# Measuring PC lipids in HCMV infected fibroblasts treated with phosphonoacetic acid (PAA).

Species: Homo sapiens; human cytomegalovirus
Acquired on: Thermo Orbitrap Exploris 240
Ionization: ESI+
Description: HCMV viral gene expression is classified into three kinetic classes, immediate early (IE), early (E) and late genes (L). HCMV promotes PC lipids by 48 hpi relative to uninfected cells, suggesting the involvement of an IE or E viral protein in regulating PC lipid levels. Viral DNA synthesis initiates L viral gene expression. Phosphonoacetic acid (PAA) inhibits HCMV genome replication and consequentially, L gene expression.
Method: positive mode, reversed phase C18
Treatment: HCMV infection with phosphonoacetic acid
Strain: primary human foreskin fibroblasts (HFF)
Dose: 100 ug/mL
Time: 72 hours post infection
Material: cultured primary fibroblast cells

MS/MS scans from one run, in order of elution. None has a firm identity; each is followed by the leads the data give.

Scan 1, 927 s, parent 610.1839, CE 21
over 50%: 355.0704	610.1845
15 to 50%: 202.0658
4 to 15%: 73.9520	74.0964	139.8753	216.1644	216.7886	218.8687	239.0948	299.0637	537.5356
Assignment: Reads as siloxane background ion. A better scan would help confirm this. Estimated probability 0.93. The spectrum may be mixed.

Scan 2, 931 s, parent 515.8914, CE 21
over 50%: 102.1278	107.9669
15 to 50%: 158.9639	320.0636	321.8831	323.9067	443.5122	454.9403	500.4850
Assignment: Reads as inorganic or metal-containing ion. Estimated probability 0.65.

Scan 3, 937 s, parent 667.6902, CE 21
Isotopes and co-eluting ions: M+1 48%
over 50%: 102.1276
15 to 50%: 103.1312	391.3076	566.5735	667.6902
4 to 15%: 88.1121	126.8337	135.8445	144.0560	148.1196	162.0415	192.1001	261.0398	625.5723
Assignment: Unassigned.

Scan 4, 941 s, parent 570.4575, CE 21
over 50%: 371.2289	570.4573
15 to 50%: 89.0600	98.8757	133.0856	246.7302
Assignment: Ion C29H64NO9+, likely [M+NH4]+ of C29H60O9; structure open.

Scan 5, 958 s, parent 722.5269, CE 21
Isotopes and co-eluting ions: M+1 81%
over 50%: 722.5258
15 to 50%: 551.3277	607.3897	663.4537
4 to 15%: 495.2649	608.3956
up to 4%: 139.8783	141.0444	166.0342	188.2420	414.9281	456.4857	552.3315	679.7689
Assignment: Losses from the precursor: C3H9N to 663.4537.

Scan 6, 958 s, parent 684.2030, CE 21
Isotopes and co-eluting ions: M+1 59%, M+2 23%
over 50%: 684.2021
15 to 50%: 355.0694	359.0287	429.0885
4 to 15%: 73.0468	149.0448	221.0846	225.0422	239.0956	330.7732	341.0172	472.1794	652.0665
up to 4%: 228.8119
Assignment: Reads as siloxane background ion. Estimated probability 0.95.

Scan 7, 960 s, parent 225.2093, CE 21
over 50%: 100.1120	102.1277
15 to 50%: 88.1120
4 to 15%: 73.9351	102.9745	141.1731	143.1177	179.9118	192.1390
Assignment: Unassigned. The spectrum may be mixed.

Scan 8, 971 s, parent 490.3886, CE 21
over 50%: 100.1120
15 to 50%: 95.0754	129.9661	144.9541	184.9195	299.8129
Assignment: Ion formula probably C30H52NO4+. Much of the strong signal is not assigned to this ion.

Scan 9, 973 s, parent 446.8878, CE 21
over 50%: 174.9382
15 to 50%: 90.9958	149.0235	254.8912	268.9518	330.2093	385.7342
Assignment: Reads as inorganic or metal-containing ion. Estimated probability 0.65.

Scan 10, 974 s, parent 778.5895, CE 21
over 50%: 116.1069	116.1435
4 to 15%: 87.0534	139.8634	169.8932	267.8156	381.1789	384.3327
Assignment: No confident match or formula.

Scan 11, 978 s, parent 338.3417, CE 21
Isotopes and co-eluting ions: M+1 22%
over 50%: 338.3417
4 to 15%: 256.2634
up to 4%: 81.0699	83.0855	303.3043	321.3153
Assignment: Ion C22H44NO+, likely [M+H]+ of C22H43NO; structure open. Estimated probability 0.75.
Assigned peaks: 338.3417: C22H44NO+ (precursor); 321.3153: C22H41O+; 303.3043: C22H39+; 256.2634: C16H34NO+; 83.0855: C6H11+; 81.0699: C6H9+
Candidates for C22H43NO [M+H]+, with the chance of each: N-cyclohexylhexadecanamide, CCCCCCCCCCCCCCCC(=O)NC1CCCCC1 (11%); not listed (89%)

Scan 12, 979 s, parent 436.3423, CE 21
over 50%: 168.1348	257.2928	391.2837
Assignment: Ion formula probably C26H46NO4+. Another ion of the same compound would help confirm this. The spectrum may be mixed.

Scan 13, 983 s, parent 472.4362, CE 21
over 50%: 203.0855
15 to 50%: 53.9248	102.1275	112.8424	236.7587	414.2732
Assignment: Ranked ion formulas (unconfirmed): C28H58NO4+ 0.52.

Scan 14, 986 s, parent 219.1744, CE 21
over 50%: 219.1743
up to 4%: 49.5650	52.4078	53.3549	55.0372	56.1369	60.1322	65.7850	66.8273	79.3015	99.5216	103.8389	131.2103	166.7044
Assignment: Ion formula probably C15H23O+. A better scan would help confirm this.

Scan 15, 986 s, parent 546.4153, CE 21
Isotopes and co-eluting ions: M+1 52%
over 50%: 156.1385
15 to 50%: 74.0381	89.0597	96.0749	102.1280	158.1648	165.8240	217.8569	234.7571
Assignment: Not annotated.

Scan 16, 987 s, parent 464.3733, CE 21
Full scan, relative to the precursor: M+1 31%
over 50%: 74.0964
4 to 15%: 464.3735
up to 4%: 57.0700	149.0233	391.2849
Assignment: Ion formula probably C28H50NO4+. Estimated probability 0.78.
Assigned peaks: 464.3735: C28H50NO4+ (precursor); 74.0964: C4H12N+

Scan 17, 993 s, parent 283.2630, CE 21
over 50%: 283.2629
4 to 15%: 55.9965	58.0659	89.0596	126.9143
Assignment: Ion formula C18H35O2+; adduct and structure open. A better scan would help confirm this.

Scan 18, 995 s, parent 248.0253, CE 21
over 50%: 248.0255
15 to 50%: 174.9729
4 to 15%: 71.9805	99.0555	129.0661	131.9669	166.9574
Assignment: Ion C8H11ClN3O2S+, likely [M+H]+ of C8H10ClN3O2S; structure open. Estimated probability 0.72.
Assigned peaks: 248.0255: C8H11ClN3O2S+ (precursor); 174.9729: C5H4ClN2OS+; 131.9669: C4H3ClNS+; 129.0661: C5H9N2O2+; 99.0555: C4H7N2O+

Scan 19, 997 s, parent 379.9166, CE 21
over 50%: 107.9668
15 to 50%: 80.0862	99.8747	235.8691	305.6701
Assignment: Reads as inorganic or metal-containing ion. Estimated probability 0.65.

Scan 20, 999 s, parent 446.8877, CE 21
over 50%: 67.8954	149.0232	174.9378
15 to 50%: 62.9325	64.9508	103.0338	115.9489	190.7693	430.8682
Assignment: Reads as inorganic or metal-containing ion. Estimated probability 0.65.

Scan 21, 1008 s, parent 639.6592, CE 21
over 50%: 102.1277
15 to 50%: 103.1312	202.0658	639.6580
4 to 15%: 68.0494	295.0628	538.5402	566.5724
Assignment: No annotation. The spectrum may be mixed.

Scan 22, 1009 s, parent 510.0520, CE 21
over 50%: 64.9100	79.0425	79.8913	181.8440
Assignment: Reads as inorganic or metal-containing ion. Estimated probability 0.65.

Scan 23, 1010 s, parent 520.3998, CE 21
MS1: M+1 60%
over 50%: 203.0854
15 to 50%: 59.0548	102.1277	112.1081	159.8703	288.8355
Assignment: Ranked ion formulas (unconfirmed): C31H54NO5+ 0.33.

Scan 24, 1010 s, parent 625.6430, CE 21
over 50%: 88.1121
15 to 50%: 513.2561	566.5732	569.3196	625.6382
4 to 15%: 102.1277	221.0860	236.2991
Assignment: Unknown.

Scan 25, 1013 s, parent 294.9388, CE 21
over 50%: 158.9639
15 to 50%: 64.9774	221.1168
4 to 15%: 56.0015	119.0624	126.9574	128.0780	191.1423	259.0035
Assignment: Probably not a sample metabolite as such: salt cluster ion, C4O4F6Na3+. A better scan would help confirm this. Estimated probability 0.93.

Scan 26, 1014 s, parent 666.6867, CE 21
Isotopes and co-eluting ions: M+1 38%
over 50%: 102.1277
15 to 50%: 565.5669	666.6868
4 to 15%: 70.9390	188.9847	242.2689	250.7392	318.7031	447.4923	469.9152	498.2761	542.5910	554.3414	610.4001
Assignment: Ranked ion formulas (unconfirmed): C42H88N3O2+ 0.13.

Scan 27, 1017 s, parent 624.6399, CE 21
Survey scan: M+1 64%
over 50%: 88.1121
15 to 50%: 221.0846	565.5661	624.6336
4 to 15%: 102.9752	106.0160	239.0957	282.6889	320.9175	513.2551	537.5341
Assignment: Ranked ion formulas (unconfirmed): C39H82N3O2+ 0.27. Losses from the precursor: C3H9N to 565.5661.

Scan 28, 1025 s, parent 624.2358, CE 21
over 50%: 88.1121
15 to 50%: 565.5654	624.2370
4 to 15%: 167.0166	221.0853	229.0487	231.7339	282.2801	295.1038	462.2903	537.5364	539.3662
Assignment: Not annotated. The spectrum may be mixed.

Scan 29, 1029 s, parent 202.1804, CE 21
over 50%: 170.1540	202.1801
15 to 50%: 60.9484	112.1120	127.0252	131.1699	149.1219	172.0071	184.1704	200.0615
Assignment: Ion formula probably C11H24NO2+. The call may need more than this one scan. Estimated probability 0.84.
Assigned peaks: 202.1801: C11H24NO2+ (precursor); 184.1704: C11H22NO+; 170.1540: C10H20NO+; 112.1120: C7H14N+
Candidates for C11H23NO2 [M+H]+, with the chance of each: 11-aminoundecanoicacid, NCCCCCCCCCCC(=O)O (16%); not listed (84%)
